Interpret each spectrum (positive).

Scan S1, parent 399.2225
over 60% | 117.0546 [C5H9O3+]
25 to 60% | 89.0595 [C4H9O2+]
5 to 25% | 133.0860 [C6H13O3+]	59.0490 [C3H7O+]
up to 5% | 265.1212	208.0976	161.0803	124.0868	123.0788	122.0711	110.0714	107.0702	103.0752	103.0390	87.0439 [C4H7O2+]
Interpretation: Tentatively COC(=O)COCCOCCOCCOCCOCCOCCOCCO (C17H34O10, [M+H]+). Class: Carboxylic acids and derivatives. (p = 0.59). It comes off at 6.5 min.
Chance of each structure for C17H34O10 [M+H]+: COC(=O)COCCOCCOCCOCCOCCOCCOCCO: 59% | O=C(O)CCOCCOCCOCCOCCOCCOCCOCCO: 5% | not listed: 36%

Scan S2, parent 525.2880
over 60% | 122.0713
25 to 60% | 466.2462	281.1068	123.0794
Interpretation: Best ion formula, uncertain: C22H46NaO12+. A better scan would help confirm this. It comes off at 6.5 min.

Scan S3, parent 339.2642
over 60% | 141.0911 [C8H13O2+]
25 to 60% | 131.1180 [C6H15N2O+]	114.0913 [C6H12NO+]	109.0648 [C7H9O+]	81.0698 [C6H9+]
5 to 25% | 339.2665 [C19H35N2O3+ (precursor)]	271.2019 [C14H27N2O3+ (loss of C5H8)]	143.1180 [C7H15N2O+]	142.0945	99.0804 [C6H11O+]
up to 5% | 322.2485	294.1690	269.1867	262.1073	227.1756	223.1079	209.1645	199.1808	197.1651	132.1217	117.0546	115.0949	112.0759	110.0678	84.0806	79.0540	72.0807	69.0698
Interpretation: Ion C19H35N2O3+, likely [M+H]+ of C19H34N2O3; structure open. (p = 0.85). It comes off at 6.5 min.

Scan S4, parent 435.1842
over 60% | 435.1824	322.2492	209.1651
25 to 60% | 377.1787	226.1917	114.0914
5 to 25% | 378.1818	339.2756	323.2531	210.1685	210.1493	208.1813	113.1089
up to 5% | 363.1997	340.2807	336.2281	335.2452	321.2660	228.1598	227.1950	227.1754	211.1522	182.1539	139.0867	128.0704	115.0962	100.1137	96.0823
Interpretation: Best ion formula, uncertain: C17H32NaO11+. This ion alone may not settle the call. Some main peaks are unassigned, so the spectrum may be mixed. It comes off at 6.6 min.

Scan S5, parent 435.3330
over 60% | 322.2492 [C18H32N3O2+]	209.1652 [C12H21N2O+]
25 to 60% | 435.3335 [C24H43N4O3+ (precursor)]	226.1917 [C12H24N3O+]	210.1494 [C12H20NO2+]	114.0914 [C6H12NO+]
5 to 25% | 339.2759 [C18H35N4O2+ (loss of C6H8O)]	336.2279 [C18H30N3O3+ (loss of C6H13N)]	323.2531	228.1597 [C12H22NO3+]	227.1951	211.1527	210.1687	208.1812 [C12H22N3+]	182.1542 [C11H20NO+]	113.1075 [C6H13N2+]	100.1136
up to 5% | 340.2802	337.2311	335.2449	321.2653 [C18H33N4O+]	227.1756	191.1550	183.1578	139.0867	128.0707	115.0947	96.0823
Interpretation: Best ion formula, uncertain: C24H43N4O3+. (p = 0.57). It comes off at 6.7 min.

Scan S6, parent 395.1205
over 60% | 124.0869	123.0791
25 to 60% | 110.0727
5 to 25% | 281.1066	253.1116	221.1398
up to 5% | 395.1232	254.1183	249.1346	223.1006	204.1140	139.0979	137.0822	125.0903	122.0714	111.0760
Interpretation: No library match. Formula candidates: C17H23N4O3S2+ (91% of fragment height). Low-mass fragments fit 124.0869 C6H10N3+. It comes off at 6.7 min.

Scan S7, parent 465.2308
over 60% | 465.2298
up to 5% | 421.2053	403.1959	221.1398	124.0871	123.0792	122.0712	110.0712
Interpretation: Ion formula C19H38NaO11+; adduct and structure open. This ion alone may not settle the call. It comes off at 6.9 min.

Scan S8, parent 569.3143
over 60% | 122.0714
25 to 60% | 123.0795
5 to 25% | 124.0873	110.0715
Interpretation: Ion formula C24H50NaO13+; adduct and structure open. This ion alone may not settle the call. It comes off at 6.9 min.

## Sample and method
Source given for the study: environmental samples
Instrument: Q Exactive
Preparation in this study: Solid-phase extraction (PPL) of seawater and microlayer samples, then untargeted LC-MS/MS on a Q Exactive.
Material: total organic matter
Extract: solid-phase extraction (PPL)
Setting: seaspray mesocosm
Dataset: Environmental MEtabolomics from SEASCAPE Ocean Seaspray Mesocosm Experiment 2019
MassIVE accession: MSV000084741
